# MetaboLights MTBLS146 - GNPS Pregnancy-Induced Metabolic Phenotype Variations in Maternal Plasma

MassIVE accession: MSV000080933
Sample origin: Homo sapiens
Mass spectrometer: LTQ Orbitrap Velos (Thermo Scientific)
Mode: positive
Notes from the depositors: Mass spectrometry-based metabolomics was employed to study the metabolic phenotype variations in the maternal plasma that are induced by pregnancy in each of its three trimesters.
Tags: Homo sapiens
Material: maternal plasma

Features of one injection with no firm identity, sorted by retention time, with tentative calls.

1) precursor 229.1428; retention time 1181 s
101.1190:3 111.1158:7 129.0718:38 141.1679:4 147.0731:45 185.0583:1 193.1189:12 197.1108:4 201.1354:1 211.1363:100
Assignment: Tentative composition C12H21O4+. A better scan would help confirm this.

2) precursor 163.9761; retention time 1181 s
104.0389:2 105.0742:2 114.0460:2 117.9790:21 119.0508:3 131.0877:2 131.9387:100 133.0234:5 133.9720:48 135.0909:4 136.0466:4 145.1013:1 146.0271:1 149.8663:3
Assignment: Reads as inorganic or metal-containing ion. A better scan would help confirm this.

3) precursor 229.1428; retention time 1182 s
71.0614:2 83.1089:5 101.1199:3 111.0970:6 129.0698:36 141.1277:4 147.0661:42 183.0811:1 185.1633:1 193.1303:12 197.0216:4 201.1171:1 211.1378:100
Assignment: Tentative composition C12H21O4+. A better scan would help confirm this. Some main peaks are unassigned, so the spectrum may be mixed.

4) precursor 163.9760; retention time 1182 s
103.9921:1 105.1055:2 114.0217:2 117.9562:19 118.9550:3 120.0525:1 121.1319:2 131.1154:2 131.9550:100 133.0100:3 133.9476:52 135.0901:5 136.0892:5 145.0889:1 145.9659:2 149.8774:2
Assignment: Reads as inorganic or metal-containing ion. A better scan would help confirm this.

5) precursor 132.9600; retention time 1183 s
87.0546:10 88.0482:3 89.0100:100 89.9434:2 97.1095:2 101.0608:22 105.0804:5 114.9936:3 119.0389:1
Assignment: Reads as inorganic or metal-containing ion. A better scan would help confirm this.

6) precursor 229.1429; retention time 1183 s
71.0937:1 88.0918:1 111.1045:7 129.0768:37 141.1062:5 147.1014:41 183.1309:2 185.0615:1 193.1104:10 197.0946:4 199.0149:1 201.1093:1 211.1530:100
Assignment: The ion is C12H21O4+. A better scan would help confirm this. Some main peaks are unassigned, so the spectrum may be mixed.

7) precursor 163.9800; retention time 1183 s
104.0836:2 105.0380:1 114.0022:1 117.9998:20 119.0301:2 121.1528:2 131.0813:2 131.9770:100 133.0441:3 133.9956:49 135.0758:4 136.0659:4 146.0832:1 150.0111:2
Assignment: Reads as inorganic or metal-containing ion. A better scan would help confirm this.

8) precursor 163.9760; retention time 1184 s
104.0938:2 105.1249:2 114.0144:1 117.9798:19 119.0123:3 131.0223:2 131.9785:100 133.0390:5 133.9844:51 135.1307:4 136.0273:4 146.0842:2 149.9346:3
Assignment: Reads as inorganic or metal-containing ion. A better scan would help confirm this.

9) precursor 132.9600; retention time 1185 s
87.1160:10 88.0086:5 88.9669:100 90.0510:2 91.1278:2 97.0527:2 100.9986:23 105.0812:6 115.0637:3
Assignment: Reads as inorganic or metal-containing ion. A better scan would help confirm this.

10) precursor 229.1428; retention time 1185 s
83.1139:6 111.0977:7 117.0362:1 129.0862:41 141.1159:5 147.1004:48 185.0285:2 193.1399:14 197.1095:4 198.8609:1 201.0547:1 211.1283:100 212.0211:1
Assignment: Tentative composition C12H21O4+. A better scan would help confirm this.

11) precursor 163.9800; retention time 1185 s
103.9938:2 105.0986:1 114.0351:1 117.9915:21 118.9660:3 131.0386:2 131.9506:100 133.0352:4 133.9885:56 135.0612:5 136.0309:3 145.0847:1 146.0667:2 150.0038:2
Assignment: Likely iron adduct ion: FeC6H6NO+. A better scan would help confirm this.

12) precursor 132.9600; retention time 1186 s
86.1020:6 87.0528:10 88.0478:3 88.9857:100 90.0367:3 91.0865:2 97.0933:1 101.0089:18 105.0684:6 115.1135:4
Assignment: Reads as inorganic or metal-containing ion. A better scan would help confirm this.

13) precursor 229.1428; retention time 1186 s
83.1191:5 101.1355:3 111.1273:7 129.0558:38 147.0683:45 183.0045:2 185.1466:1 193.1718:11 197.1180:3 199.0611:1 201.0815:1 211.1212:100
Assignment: Tentative composition C12H21O4+. A better scan would help confirm this. Some main peaks are unassigned, so the spectrum may be mixed.

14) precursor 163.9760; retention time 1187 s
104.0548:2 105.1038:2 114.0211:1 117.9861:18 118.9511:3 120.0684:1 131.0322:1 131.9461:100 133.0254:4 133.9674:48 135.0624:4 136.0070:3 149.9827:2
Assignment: Reads as inorganic or metal-containing ion. A better scan would help confirm this.

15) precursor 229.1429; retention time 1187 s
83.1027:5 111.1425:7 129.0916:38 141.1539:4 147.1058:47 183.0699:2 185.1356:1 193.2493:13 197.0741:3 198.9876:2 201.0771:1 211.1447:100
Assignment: Tentative composition C12H21O4+. A better scan would help confirm this. Some main peaks are unassigned, so the spectrum may be mixed.

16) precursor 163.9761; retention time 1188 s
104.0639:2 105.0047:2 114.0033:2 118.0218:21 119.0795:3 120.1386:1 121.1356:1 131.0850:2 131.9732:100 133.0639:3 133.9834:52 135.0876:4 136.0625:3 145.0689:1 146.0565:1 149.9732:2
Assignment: Reads as inorganic or metal-containing ion. A better scan would help confirm this.

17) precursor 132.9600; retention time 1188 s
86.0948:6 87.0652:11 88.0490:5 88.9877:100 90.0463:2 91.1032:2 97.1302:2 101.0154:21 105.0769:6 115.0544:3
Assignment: Reads as inorganic or metal-containing ion. A better scan would help confirm this.

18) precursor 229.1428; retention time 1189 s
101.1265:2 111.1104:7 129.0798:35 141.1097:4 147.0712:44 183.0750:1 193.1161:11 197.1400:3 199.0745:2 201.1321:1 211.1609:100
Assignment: Tentative composition C12H21O4+. A better scan would help confirm this. Some main peaks are unassigned, so the spectrum may be mixed.

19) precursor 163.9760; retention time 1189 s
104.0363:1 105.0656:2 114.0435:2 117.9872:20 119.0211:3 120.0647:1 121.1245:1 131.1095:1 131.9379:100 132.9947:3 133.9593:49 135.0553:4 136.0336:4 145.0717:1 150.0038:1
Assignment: Reads as inorganic or metal-containing ion. A better scan would help confirm this.

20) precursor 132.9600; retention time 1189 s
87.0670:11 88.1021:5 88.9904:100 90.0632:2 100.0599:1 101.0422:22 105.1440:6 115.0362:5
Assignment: Reads as inorganic or metal-containing ion. A better scan would help confirm this.

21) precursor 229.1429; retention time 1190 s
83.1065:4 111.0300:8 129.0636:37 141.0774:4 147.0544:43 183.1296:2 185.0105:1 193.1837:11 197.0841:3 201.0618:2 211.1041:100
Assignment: The ion is C12H21O4+. A better scan would help confirm this. Some main peaks are unassigned, so the spectrum may be mixed.

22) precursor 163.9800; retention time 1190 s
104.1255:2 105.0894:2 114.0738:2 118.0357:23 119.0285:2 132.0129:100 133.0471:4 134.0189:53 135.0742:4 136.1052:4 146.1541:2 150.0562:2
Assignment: Likely iron adduct ion: FeC6H6NO+. A better scan would help confirm this.

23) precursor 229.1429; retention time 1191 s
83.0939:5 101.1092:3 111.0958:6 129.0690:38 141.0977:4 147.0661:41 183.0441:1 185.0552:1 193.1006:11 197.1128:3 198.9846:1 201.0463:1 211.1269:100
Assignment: Tentative composition C12H21O4+. A better scan would help confirm this. Some main peaks are unassigned, so the spectrum may be mixed.

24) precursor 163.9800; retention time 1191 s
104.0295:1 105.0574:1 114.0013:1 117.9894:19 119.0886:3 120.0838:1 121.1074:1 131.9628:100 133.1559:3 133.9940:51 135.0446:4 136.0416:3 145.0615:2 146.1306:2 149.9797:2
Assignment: Reads as inorganic or metal-containing ion. A better scan would help confirm this.

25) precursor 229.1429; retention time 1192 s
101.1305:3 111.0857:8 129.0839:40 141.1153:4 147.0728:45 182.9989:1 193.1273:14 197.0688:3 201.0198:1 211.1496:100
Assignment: Tentative composition C12H21O4+. A better scan would help confirm this. Some main peaks are unassigned, so the spectrum may be mixed.
